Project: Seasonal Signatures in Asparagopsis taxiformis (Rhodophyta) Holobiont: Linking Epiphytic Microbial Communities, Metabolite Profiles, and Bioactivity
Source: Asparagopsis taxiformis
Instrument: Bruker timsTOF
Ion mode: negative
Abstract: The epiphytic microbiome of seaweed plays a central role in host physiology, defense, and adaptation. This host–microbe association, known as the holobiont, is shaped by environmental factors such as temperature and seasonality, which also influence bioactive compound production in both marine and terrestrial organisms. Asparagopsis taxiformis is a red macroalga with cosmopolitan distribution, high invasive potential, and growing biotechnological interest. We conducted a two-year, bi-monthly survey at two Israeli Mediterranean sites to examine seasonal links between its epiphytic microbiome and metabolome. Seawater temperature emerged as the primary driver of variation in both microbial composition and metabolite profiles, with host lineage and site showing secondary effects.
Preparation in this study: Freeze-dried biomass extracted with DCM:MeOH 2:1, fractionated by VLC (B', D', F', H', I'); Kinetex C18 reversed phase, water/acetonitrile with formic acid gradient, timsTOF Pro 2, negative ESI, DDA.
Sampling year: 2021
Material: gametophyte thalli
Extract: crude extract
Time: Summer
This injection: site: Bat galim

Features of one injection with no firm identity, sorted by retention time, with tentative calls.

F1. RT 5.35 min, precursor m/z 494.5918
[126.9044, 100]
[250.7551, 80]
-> Reads as inorganic or metal-containing ion. This scan alone may not settle the call. (p = 0.78)

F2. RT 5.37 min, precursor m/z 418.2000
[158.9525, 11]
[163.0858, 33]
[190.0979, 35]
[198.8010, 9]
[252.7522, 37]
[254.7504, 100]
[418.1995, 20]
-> Composition C22H24N7O2-; not identified further. This scan alone may not settle the call. Some main peaks are unassigned, so the spectrum may be mixed.

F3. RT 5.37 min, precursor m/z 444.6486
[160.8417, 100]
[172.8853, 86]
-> Reads as inorganic or metal-containing ion. This scan alone may not settle the call. (p = 0.78)

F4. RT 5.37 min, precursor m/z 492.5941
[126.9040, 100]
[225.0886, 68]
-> Reads as inorganic or metal-containing ion. This scan alone may not settle the call. (p = 0.78)

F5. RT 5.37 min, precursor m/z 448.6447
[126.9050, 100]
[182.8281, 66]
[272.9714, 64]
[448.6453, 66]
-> Reads as inorganic or metal-containing ion. This scan alone may not settle the call. (p = 0.78)

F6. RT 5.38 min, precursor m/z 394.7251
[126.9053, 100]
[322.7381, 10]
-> Reads as inorganic or metal-containing ion. This scan alone may not settle the call. (p = 0.78)

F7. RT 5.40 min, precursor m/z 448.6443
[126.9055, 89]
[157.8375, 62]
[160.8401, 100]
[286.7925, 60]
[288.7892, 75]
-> Reads as inorganic or metal-containing ion. (p = 0.80)

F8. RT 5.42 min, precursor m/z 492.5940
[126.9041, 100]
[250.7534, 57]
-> Reads as inorganic or metal-containing ion. This scan alone may not settle the call. (p = 0.78)

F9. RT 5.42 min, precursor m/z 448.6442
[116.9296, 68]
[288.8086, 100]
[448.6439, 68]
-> Reads as inorganic or metal-containing ion. This scan alone may not settle the call. (p = 0.78)

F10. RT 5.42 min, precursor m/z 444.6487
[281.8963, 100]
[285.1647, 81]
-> Reads as inorganic or metal-containing ion. This scan alone may not settle the call. (p = 0.78)

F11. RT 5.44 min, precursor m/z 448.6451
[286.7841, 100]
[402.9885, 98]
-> Reads as inorganic or metal-containing ion. This scan alone may not settle the call. (p = 0.78)

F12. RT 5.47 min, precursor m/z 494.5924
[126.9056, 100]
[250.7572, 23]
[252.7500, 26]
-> Reads as inorganic or metal-containing ion. This scan alone may not settle the call. (p = 0.78)

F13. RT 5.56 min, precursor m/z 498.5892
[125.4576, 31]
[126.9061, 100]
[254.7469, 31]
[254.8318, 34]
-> Reads as inorganic or metal-containing ion. This scan alone may not settle the call. (p = 0.78)

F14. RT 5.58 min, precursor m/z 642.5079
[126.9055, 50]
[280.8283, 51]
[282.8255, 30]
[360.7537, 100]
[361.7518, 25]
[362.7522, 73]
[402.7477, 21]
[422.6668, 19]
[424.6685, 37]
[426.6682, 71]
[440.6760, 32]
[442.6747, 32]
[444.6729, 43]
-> Reads as inorganic or metal-containing ion. (p = 0.80)

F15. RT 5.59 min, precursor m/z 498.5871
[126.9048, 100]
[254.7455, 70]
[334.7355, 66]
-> Reads as inorganic or metal-containing ion. This scan alone may not settle the call. (p = 0.78)

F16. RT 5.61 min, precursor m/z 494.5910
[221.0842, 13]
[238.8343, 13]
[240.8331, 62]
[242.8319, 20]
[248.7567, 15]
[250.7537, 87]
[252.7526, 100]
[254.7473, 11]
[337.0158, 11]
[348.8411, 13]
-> Reads as inorganic or metal-containing ion. (p = 0.80)
